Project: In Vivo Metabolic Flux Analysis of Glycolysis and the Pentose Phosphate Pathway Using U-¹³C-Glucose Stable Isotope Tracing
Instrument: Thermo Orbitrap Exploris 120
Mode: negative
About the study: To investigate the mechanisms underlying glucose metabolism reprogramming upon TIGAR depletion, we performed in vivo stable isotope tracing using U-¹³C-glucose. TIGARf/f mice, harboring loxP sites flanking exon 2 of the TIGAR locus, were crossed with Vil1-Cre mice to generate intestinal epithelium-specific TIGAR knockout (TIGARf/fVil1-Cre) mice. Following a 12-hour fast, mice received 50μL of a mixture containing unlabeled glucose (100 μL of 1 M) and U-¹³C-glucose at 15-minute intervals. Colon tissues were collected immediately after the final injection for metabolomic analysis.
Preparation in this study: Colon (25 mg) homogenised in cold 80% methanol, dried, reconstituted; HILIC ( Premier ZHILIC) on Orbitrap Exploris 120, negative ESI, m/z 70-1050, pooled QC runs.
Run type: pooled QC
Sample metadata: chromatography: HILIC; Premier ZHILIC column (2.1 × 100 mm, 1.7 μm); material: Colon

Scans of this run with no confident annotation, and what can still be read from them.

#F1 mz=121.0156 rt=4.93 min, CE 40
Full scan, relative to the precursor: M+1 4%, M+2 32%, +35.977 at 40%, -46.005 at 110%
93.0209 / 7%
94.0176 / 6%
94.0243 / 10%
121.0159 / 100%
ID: Ion formula probably C4HN4O-.

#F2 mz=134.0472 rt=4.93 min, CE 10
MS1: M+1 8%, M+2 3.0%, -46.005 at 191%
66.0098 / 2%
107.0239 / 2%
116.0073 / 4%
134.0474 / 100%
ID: Composition C5H4N5-; not identified further. Estimated probability 1.00.

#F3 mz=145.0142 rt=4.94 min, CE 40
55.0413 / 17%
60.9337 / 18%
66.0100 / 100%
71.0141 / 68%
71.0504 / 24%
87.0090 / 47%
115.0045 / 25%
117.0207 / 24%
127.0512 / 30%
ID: Composition C5H5O5-; not identified further. The spectrum may be mixed.

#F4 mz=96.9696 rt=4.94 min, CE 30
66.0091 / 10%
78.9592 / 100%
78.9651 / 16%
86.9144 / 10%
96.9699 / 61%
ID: Reads as inorganic or metal-containing ion. Estimated probability 0.65.

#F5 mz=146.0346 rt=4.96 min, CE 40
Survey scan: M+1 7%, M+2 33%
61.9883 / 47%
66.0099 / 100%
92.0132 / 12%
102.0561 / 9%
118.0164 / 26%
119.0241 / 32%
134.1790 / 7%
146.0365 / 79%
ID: Ion formula probably C7H4N3O-. Estimated probability 0.68.

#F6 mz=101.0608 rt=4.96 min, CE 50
55.0189 / 100% C3H3O- (loss of C2H6O)
59.0141 / 16% C2H3O2- (loss of C3H6)
83.0135 / 13%
101.0610 / 61% precursor
ID: Tentatively Ethyl propionate, CCOC(=O)CC (C5H10O2, [M-H]-). Estimated probability 0.62. The spectrum may be mixed.
Candidates for C5H10O2 [M-H]-, with the chance of each: Ethyl propionate, CCOC(=O)CC (0.62); 2-methylbutanoate, CCC(C)C(=O)O (0.04); something else (0.34)

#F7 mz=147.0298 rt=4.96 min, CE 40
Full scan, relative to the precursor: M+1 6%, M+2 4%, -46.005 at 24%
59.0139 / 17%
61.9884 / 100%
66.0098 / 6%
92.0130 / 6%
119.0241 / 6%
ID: Composition C5H7O5-; not identified further. Some main peaks are unassigned, so the spectrum may be mixed.

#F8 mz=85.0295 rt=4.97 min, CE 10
55.0190 / 28% C3H3O- (loss of CH2O)
57.0347 / 47% C3H5O- (loss of CO)
57.9938 / 9%
85.0296 / 100% precursor
ID: Tentatively Methacrylic acid, C=C(C)C(=O)O (C4H6O2, [M-H]-). Estimated probability 0.53. The spectrum may be mixed.
Candidates for C4H6O2 [M-H]-, with the chance of each: Methacrylic acid, C=C(C)C(=O)O (0.53); Crotonic acid, CC=CC(=O)O (0.14); something else (0.33)

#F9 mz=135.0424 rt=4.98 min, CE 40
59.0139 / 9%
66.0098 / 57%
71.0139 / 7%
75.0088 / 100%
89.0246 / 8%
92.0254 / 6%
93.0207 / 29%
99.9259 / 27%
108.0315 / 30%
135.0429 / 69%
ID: Ion C4H3N6-, likely [M-H]- of C4H4N6; structure open. The spectrum may be mixed.

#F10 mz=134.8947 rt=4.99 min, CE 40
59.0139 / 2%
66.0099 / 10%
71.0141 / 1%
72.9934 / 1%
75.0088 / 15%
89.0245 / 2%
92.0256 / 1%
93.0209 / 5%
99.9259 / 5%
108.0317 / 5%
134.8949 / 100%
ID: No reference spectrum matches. No confident formula.

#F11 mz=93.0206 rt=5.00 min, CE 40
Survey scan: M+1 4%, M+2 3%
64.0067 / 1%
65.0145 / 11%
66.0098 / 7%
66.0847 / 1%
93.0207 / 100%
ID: Ion C3HN4-, likely [M-H]- of C3H2N4; structure open.

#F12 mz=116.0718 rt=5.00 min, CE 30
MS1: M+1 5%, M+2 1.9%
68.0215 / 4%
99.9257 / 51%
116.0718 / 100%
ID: Composition C5H10NO2-; not identified further. A better scan would help confirm this.

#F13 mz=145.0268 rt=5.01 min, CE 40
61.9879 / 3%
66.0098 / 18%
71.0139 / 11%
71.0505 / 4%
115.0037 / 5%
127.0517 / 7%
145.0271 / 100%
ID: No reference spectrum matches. No confident formula. Small ions: 115.0037 C4H3O4-, 71.0139 C3H3O2-. The spectrum may be mixed.

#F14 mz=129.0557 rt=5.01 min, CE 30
54.8964 / 4%
55.0191 / 13% C3H3O- (loss of C3H6O2)
57.0345 / 100% C3H5O- (loss of C3H4O2)
67.0190 / 48% C4H3O- (loss of C2H6O2)
71.0139 / 7% C3H3O2- (loss of C3H6O)
72.9935 / 11% C2HO3- (loss of C4H8)
73.0295 / 8% C3H5O2- (loss of C3H4O)
83.0140 / 7% C4H3O2- (loss of C2H6O)
85.0295 / 29% C4H5O2- (loss of C2H4O)
87.0089 / 5% C3H3O3- (loss of C3H6)
129.0559 / 10% precursor
ID: Composition C6H9O3-; not identified further. A better scan would help confirm this. Estimated probability 0.98. The spectrum may be mixed.

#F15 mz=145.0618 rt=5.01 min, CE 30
66.0099 / 75%
71.0140 / 100% C3H3O2- (loss of C2H6N2O)
71.0504 / 31% C4H7O- (loss of CH2N2O2)
74.0248 / 33% C2H4NO2- glycinate
81.9807 / 27%
83.0500 / 29%
87.0089 / 27% C3H3O3- (loss of C2H6N2)
101.0610 / 43%
106.9417 / 24%
115.0039 / 52%
127.0513 / 83% C5H7N2O2- (loss of H2O)
145.0626 / 64% precursor
ID: Likely Glutamine, NC(=O)CCC(N)C(=O)O (C5H10N2O3, [M-H]-). Class: Carboxylic acids and derivatives. Estimated probability 0.77. The spectrum may be mixed.
Candidates for C5H10N2O3 [M-H]-, with the chance of each: Glutamine, NC(=O)CCC(N)C(=O)O (0.77); something else (0.23)

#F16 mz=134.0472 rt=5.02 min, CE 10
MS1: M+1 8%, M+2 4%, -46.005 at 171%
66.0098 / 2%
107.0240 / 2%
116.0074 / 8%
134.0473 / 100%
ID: Composition C5H4N5-; not identified further.

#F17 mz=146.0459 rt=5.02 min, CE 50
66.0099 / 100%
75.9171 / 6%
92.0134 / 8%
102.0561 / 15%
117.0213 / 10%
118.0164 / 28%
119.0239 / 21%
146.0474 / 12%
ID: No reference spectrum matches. No confident formula. Small ions: 102.0561 C4H8NO2-. The spectrum may be mixed.

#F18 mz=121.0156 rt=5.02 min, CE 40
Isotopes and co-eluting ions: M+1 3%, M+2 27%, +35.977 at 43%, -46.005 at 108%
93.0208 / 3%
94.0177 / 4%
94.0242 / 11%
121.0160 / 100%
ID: Ion formula probably C4HN4O-. A better scan would help confirm this.

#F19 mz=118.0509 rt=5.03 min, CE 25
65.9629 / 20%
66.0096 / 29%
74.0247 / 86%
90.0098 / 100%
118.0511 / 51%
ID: Composition C4H8NO3-; not identified further. The spectrum may be mixed.

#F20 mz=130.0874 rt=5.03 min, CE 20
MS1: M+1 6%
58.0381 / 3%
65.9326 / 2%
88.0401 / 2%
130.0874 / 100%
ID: Composition C6H12NO2-; not identified further.

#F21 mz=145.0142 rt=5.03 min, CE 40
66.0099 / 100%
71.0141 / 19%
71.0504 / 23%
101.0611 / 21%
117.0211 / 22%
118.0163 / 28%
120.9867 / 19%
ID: Ion formula probably C5H5O5-. The spectrum may be mixed.

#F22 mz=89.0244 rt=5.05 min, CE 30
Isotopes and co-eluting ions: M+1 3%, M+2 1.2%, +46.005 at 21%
59.0140 / 1% C2H3O2- (loss of CH2O)
71.0140 / 4% C3H3O2- (loss of H2O)
89.0246 / 100% precursor
ID: Tentatively Glyceraldehyde, O=CC(O)CO or a related isomer (C3H6O3, [M-H]-). Estimated probability 0.53.
Candidates for C3H6O3 [M-H]-, with the chance of each: Lactic acid, CC(O)C(=O)O (0.30); Glyceraldehyde, O=CC(O)CO (0.23); something else (0.47)

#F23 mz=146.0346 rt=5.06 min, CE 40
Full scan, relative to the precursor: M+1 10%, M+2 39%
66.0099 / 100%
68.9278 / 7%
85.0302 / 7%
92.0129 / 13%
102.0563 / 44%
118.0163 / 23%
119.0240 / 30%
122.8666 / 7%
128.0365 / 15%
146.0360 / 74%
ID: Ion formula probably C7H4N3O-. Estimated probability 0.68.

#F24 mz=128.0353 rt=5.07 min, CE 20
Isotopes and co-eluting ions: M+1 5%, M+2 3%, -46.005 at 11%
57.0346 / 2% C3H5O- (loss of C2HNO2)
84.0456 / 2% C4H6NO- (loss of CO2)
85.0296 / 2% C4H5O2- (loss of HNCO)
99.9940 / 3%
107.0424 / 1%
128.0354 / 100% precursor
ID: Composition C5H6NO3-; not identified further. Estimated probability 1.00.

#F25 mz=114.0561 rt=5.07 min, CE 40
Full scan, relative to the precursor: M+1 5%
71.0145 / 9% C3H3O2- (loss of C2H5N)
87.0591 / 7%
114.0562 / 100% precursor
ID: Ion C5H8NO2-, likely [M-H]- of C5H9NO2; structure open. A better scan would help confirm this. Estimated probability 0.91.
Candidates for C5H9NO2 [M-H]-, with the chance of each: 1-methylazetidine-2-carboxylic acid, CN1CCC1C(=O)O (0.12); 2-(ethenylamino)propanoic acid, C=CNC(C)C(=O)O (0.05); 3-aminocyclobutane-1-carboxylic acid, NC1CC(C(=O)O)C1 (0.05); 2-aminocyclobutane-1-carboxylic acid, NC1CCC1C(=O)O (0.04); 4-methylazetidine-2-carboxylic acid, CC1CC(C(=O)O)N1 (0.04); something else (0.70)

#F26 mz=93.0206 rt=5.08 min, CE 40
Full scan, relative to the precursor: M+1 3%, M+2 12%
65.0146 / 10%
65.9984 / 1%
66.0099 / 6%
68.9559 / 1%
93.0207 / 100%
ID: Ion C3HN4-, likely [M-H]- of C3H2N4; structure open.

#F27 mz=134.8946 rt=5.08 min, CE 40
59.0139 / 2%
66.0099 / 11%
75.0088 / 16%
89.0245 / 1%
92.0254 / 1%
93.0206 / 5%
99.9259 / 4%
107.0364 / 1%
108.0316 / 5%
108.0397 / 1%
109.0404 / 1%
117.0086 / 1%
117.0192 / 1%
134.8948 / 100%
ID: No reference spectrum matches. No confident formula.

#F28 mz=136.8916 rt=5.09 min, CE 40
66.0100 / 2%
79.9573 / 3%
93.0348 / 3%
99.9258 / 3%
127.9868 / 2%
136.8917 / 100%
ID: Reads as inorganic or metal-containing ion. Estimated probability 0.65.

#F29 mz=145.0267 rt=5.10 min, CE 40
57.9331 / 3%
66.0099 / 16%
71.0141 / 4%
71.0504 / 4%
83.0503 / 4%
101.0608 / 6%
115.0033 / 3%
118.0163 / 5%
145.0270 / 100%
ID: Ion formula probably C5HN6-. The call may need more than this one scan. The spectrum may be mixed.
